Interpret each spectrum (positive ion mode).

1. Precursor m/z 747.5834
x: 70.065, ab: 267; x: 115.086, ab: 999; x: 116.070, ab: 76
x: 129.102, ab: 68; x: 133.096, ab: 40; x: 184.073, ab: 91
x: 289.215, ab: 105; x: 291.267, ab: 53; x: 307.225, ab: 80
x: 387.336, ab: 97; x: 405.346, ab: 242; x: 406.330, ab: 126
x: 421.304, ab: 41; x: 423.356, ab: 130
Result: Best ion formula, uncertain: C44H79N2O7+. (p = 0.81). Eluted at 26.2 min.
Peak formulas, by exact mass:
- 423.356 C25H47N2O3+
- 421.304 C24H41N2O4+
- 406.330 C25H44NO3+
- 405.346 C25H45N2O2+
- 387.336 C25H43N2O+
- 307.225 C19H31O3+
- 291.267 C20H35O+
- 289.215 C19H29O2+
- 133.096 C5H13N2O2+
- 129.102 C6H13N2O+
- 116.070 C5H10NO2+
- 115.086 C5H11N2O+
- 70.065 C4H8N+

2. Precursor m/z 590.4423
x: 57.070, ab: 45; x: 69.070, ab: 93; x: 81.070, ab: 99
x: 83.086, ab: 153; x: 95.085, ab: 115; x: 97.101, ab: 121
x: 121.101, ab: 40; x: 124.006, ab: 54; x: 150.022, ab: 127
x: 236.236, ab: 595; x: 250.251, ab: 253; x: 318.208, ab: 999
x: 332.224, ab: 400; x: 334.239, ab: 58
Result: [M+H]+ of C32H63NO6S; a weak lead is CC(C)CCCCCCCCCC=CC(O)C(CS(=O)(=O)O)NC(=O)C(O)CCCCCCCCCCC(C)C or something close to it. Class: Fatty Acyls. (p = 0.52). Eluted at 26.2 min.
Structure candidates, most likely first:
- CC(C)CCCCCCCCCC=CC(O)C(CS(=O)(=O)O)NC(=O)C(O)CCCCCCCCCCC(C)C as [M+H]+: 0.25
- CCCCCCCCCCCCC=CC(O)C(CS(=O)(=O)O)NC(=O)C(O)CCCCCCCCCCCCC as [M+H]+: 0.10
- RIF-1, CC(C)CCCCCCCCCCC(O)C(=O)NC(CS(=O)(=O)O)C(O)CC(O)CCCCCCCCCC(C)C as [M+H-H2O]+: 0.03
- none of these: 0.62
Peak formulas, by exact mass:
- 334.239 C17H36NO3S+
- 332.224 C17H34NO3S+
- 318.208 C16H32NO3S+
- 236.236 C16H30N+
- 150.022 C4H8NO3S+
- 124.006 C2H6NO3S+
- 121.101 C9H13+
- 97.101 C7H13+
- 95.085 C7H11+
- 83.086 C6H11+
- 81.070 C6H9+
- 69.070 C5H9+
- 57.070 C4H9+

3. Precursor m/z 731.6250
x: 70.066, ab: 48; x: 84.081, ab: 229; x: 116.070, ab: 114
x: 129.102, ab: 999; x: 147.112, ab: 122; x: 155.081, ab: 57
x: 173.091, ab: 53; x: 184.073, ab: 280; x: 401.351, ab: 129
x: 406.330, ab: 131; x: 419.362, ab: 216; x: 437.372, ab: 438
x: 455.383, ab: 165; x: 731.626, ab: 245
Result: Best ion formula, uncertain: C45H83N2O5+. (p = 0.51). Eluted at 26.2 min.
Structure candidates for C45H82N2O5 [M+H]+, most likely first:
- CCCCCCC=CCC=CCCCCCCCC(=O)OC(C=CCCCCCCCCC)CCCCCCCCC(=O)NC(CCCN)C(=O)O: 0.23
- none of these: 0.77
Peak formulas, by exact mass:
- 731.626 precursor
- 455.383 C26H51N2O4+
- 437.372 C26H49N2O3+
- 419.362 C26H47N2O2+
- 406.330 C25H44NO3+
- 401.351 C26H45N2O+
- 184.073 C9H12O4+•
- 173.091 C7H13N2O3+
- 155.081 C7H11N2O2+
- 147.112 C6H15N2O2+
- 129.102 C6H13N2O+
- 116.070 C5H10NO2+
- 84.081 C5H10N+
- 70.066 C4H8N+

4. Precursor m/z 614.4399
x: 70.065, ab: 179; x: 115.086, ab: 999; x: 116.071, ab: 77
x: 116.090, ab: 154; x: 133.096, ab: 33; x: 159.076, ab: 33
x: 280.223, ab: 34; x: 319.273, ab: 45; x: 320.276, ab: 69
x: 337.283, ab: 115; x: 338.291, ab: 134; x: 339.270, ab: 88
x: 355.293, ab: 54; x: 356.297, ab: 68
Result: Ion formula C32H65NNaO6S+; adduct and structure open. Another ion of the same compound would help confirm this. Some main peaks are unassigned, so the spectrum may be mixed. Eluted at 26.3 min.

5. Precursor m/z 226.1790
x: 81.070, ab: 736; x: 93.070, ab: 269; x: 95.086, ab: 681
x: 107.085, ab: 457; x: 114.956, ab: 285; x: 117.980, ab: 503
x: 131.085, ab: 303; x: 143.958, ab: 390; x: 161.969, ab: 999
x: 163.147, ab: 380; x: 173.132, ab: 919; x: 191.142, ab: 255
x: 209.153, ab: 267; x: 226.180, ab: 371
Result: C13H24NO2+; most likely C13H23NO2 as [M+H]+. No structure assigned. (p = 0.74). Eluted at 26.3 min.
Peak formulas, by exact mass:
- 226.180 precursor
- 209.153 C13H21O2+ (loss of NH3)
- 191.142 C13H19O+ (loss of H2O + NH3)
- 173.132 C13H17+ (loss of 2 H2O + NH3)
- 163.147 C12H19+ (loss of CH5NO2)
- 131.085 C10H11+ (loss of C3H13NO2)
- 107.085 C8H11+ (loss of C5H13NO2)
- 95.086 C7H11+ (loss of C6H13NO2)
- 93.070 C7H9+ (loss of C6H15NO2)
- 81.070 C6H9+ (loss of C7H15NO2)

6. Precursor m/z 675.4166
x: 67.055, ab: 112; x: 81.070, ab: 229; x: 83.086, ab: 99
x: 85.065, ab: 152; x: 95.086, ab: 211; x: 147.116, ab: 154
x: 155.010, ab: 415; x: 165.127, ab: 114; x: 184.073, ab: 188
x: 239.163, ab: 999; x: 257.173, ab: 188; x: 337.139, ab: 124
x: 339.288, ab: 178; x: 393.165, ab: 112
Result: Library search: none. Formula: undetermined. Fragments with one fitting formula: 95.086 C7H11+, 85.065 C5H9O+, 83.086 C6H11+, 81.070 C6H9+, 67.055 C5H7+. Eluted at 26.3 min.

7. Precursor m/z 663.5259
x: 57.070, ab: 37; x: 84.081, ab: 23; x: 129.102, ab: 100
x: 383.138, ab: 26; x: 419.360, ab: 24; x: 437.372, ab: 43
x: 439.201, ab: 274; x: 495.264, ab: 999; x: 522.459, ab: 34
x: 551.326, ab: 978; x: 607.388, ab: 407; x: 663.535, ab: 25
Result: Best ion formula, uncertain: C37H72N2NaO6+. Another ion of the same compound would help confirm this. Some main peaks are unassigned, so the spectrum may be mixed. Eluted at 26.4 min.

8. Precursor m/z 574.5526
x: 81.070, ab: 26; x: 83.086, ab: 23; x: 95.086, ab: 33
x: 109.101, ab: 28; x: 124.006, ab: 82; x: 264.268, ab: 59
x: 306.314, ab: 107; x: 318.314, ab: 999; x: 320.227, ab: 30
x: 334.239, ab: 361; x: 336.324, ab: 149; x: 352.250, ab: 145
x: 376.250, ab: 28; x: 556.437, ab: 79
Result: Tentatively the lipid Cer 38:2;O2 (C38H73NO3, [M+H-H2O]+). (p = 0.68). Eluted at 26.4 min.
Peak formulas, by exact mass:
- 336.324 C22H42NO+
- 318.314 C22H40N+
- 264.268 C18H34N+

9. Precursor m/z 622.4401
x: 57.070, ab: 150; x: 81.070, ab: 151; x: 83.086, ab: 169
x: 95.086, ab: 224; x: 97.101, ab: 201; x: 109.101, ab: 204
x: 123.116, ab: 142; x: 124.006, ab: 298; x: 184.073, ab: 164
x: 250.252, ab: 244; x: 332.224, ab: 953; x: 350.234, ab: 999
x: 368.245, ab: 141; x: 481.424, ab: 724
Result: Ion formula C32H65NO8P+; adduct and structure open. (p = 1.00). Eluted at 26.4 min.
Peak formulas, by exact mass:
- 481.424 C30H57O4+ (loss of C2H8NO4P)
- 250.252 C17H32N+
- 184.073 C5H15NO4P+
- 123.116 C9H15+
- 109.101 C8H13+
- 97.101 C7H13+
- 95.086 C7H11+
- 83.086 C6H11+
- 81.070 C6H9+
- 57.070 C4H9+

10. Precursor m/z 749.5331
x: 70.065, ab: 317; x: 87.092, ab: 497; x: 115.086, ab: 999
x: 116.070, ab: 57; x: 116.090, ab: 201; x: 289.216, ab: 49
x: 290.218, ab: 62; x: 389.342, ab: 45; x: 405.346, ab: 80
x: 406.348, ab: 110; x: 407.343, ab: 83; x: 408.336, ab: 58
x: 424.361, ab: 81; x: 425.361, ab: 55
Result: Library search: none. Formula: undetermined. Fragments with one fitting formula: 116.070 C5H10NO2+, 115.086 C5H11N2O+, 87.092 C4H11N2+, 70.065 C4H8N+. Possible markers: 70.065 (proline immonium). Eluted at 26.5 min.

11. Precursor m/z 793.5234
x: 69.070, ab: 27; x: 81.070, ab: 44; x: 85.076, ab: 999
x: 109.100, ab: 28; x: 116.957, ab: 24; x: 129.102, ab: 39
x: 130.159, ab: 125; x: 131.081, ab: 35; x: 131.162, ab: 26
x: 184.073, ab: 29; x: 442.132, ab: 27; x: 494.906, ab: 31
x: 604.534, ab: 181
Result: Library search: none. Formula: undetermined. Fragments with one fitting formula: 130.159 C8H20N+, 85.076 C4H9N2+. Eluted at 26.5 min.

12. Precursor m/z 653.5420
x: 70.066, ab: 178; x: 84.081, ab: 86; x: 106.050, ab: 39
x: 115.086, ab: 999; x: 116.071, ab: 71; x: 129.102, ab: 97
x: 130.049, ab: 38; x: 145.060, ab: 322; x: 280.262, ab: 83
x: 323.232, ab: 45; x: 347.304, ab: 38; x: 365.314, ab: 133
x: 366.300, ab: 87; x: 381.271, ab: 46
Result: C38H73N2O6+; most likely C38H72N2O6 as [M+H]+. No structure assigned. (p = 0.85). Eluted at 26.5 min.
Structure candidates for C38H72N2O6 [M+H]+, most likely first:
- CC(C)CCCCCCCCCCCC(CC(=O)NC(CCCN)C(=O)O)OC(=O)CC(=O)CCCCCCCCCCC(C)C (in silico): 0.15
- none of these: 0.85
Peak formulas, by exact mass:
- 366.300 C22H40NO3+
- 365.314 C22H41N2O2+
- 323.232 C18H31N2O3+
- 280.262 C18H34NO+
- 145.060 C5H9N2O3+
- 129.102 C6H13N2O+
- 116.071 C5H10NO2+
- 115.086 C5H11N2O+
- 84.081 C5H10N+
- 70.066 C4H8N+

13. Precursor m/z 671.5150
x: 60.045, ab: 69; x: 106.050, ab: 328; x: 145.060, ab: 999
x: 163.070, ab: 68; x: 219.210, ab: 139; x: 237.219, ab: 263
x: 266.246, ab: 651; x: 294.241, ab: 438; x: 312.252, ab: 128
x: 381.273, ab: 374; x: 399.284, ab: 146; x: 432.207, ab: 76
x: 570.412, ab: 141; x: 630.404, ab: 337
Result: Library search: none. Formula: undetermined. Fragments with one fitting formula: 145.060 C5H9N2O3+, 106.050 C3H8NO3+, 60.045 C2H6NO+. Eluted at 26.6 min.

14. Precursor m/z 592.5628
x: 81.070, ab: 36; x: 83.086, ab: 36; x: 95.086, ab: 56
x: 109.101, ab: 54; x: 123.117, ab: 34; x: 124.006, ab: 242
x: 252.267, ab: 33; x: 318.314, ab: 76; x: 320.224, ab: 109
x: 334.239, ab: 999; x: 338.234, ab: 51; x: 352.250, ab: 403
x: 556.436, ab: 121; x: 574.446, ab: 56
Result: Best ion formula, uncertain: C38H74NO3+. Some main peaks are unassigned, so the spectrum may be mixed. Eluted at 26.6 min.

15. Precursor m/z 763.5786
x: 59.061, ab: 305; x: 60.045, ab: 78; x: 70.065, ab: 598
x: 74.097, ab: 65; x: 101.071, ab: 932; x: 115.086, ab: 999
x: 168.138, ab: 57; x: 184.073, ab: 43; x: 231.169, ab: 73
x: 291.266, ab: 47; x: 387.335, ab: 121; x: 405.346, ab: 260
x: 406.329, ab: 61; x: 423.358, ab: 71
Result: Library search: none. Formula: undetermined. Fragments with one fitting formula: 115.086 C5H11N2O+, 101.071 C4H9N2O+, 74.097 C4H12N+, 70.065 C4H8N+, 60.045 C2H6NO+, 59.061 C2H7N2+. Possible markers: 70.065 (proline immonium). Eluted at 26.6 min.

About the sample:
Organism: Lentibacter algarum
Mass spectrometer: Q Exactive Plus
Preparation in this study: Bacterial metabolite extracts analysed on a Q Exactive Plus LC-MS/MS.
Material: bacterial metabolite extract
Setting: Wadden Sea isolate
Study: microbeMASST submission MPI Bremen
Accession: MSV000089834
